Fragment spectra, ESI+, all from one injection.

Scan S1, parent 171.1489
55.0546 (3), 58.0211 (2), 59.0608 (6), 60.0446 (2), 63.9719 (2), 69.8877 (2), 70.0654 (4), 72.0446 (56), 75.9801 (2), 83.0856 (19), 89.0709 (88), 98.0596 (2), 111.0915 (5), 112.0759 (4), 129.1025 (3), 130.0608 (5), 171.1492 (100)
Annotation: Likely formula C9H18N2O ([M+H]+, ion C9H19N2O+). Estimated probability 0.90. It comes off at 550 s.
Possible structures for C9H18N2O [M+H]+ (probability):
0.28 3-Cyclohexyl-1,1-dimethylurea, CN(C)C(=O)NC1CCCCC1
0.72 none of these
Fragment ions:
m/z 59.0608 C2H7N2+ (C7H12O lost)
m/z 72.0446 C3H6NO+ (C6H13N lost)
m/z 83.0856 C6H11+ (C3H8N2O lost)
m/z 89.0709 C3H9N2O+ (C6H10 lost)
m/z 111.0915 C6H11N2+ (C3H8O lost)
m/z 112.0759 C6H10NO+ (C3H9N lost)
m/z 171.1492 C9H19N2O+ (precursor)

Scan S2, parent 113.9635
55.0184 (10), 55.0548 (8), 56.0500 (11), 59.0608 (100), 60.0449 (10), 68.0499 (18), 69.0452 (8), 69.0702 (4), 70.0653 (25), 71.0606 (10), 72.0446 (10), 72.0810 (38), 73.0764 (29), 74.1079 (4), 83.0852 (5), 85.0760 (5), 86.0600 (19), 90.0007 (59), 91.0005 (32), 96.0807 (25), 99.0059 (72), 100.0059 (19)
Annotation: Unassigned. It comes off at 556 s.

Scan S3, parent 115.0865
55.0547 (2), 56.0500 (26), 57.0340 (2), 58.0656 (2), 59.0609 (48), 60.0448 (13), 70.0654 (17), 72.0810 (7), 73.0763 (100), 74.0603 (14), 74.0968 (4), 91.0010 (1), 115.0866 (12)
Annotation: Likely formula C5H10N2O ([M+H]+, ion C5H11N2O+). Estimated probability 0.90. It comes off at 560 s.
Possible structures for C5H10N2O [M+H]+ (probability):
0.08 N-(1-aminopropylidene)acetamide, CCC(N)=NC(C)=O
0.05 N-ethanimidoyl-N-methylacetamide, CC(=N)N(C)C(C)=O
0.87 none of these
Fragment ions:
m/z 56.0500 C3H6N+ (C2H5NO lost)
m/z 59.0609 C2H7N2+ (C3H4O lost)
m/z 60.0448 C2H6NO+ (C3H5N lost)
m/z 70.0654 C4H8N+ (CH3NO lost)
m/z 72.0810 C4H10N+ (HNCO lost)
m/z 73.0763 C3H9N2+ (C2H2O lost)
m/z 74.0603 C3H8NO+ (C2H3N lost)
m/z 115.0866 C5H11N2O+ (precursor)

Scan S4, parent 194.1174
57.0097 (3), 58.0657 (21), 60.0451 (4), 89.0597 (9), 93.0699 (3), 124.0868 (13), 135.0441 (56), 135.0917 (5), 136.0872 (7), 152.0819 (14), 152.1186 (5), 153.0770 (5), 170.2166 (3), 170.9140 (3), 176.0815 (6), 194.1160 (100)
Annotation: Mass differences fit C3H9N to 135.0441. Small ions: 153.0770 C6H9N4O+, 135.0917 C8H11N2+, 124.0868 C6H10N3+, 93.0699 C7H9+, 89.0597 C4H9O2+, 60.0451 C2H6NO+, 58.0657 C3H8N+. Possible markers: 89.0597 (polyethylene glycol unit). Ranked ion formulas (unconfirmed): C11H16NO2+, score 0.38. It comes off at 561 s.

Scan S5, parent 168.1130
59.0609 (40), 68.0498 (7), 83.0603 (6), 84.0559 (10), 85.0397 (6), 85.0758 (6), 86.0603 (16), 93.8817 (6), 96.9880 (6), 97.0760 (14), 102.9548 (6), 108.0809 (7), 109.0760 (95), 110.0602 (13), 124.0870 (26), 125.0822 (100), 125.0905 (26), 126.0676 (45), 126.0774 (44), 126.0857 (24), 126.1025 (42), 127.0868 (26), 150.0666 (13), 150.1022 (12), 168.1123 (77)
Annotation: The ion is C8H14N3O+. Estimated probability 0.96. It comes off at 564 s.
Fragment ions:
m/z 59.0609 C2H7N2+ (C6H7NO lost)
m/z 68.0498 C4H6N+ (C4H8N2O lost)
m/z 83.0603 C4H7N2+ (C4H7NO lost)
m/z 84.0559 C3H6N3+ (C5H8O lost)
m/z 85.0397 C3H5N2O+ (C5H9N lost)
m/z 85.0758 C4H9N2+ (C4H5NO lost)
m/z 86.0603 C4H8NO+ (C4H6N2 lost)
m/z 97.0760 C5H9N2+ (C3H5NO lost)
m/z 108.0809 C7H10N+ (CH4N2O lost)
m/z 109.0760 C6H9N2+ (C2H5NO lost)
m/z 110.0602 C6H8NO+ (C2H6N2 lost)
m/z 124.0870 C6H10N3+ (C2H4O lost)
m/z 126.1025 C6H12N3+ (C2H2O lost)
m/z 127.0868 C6H11N2O+ (C2H3N lost)
m/z 150.1022 C8H12N3+ (H2O lost)
m/z 168.1123 C8H14N3O+ (precursor)

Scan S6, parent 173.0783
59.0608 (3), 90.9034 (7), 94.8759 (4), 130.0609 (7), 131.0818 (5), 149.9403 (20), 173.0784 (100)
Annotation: Likely inorganic or metal-containing ion. This scan alone may not settle the call. Estimated probability 0.78. It comes off at 565 s.

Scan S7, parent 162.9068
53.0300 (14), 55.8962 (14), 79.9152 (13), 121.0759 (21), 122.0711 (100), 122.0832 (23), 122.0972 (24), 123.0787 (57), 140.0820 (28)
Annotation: No confident match or formula. It comes off at 566 s.

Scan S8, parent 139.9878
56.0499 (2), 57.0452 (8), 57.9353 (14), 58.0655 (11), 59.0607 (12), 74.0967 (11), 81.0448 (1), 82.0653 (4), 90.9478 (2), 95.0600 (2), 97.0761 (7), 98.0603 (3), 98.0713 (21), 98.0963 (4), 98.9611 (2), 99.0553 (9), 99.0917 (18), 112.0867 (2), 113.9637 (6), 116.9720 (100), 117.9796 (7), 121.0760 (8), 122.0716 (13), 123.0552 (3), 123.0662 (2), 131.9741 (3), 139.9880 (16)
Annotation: Likely nickel adduct ion: NiC4H6N2+. Estimated probability 0.60. It comes off at 567 s.

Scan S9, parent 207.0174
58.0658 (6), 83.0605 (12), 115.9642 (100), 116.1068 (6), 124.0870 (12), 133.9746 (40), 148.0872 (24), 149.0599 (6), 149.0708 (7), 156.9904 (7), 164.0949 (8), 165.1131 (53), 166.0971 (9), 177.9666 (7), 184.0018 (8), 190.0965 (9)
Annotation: Small ions: 83.0605 C4H7N2+, 58.0658 C3H8N+. It comes off at 567 s.

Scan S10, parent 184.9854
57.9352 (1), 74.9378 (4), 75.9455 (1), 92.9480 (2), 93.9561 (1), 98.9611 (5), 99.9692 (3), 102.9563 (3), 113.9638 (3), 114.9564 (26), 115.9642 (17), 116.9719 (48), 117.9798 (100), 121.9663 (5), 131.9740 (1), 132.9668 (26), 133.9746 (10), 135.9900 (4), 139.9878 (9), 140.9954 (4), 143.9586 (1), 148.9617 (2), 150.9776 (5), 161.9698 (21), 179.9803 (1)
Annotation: Likely inorganic or metal-containing ion. Estimated probability 0.80. It comes off at 569 s.

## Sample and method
Organism: Rattus norvegicus
Instrument: maXis
Run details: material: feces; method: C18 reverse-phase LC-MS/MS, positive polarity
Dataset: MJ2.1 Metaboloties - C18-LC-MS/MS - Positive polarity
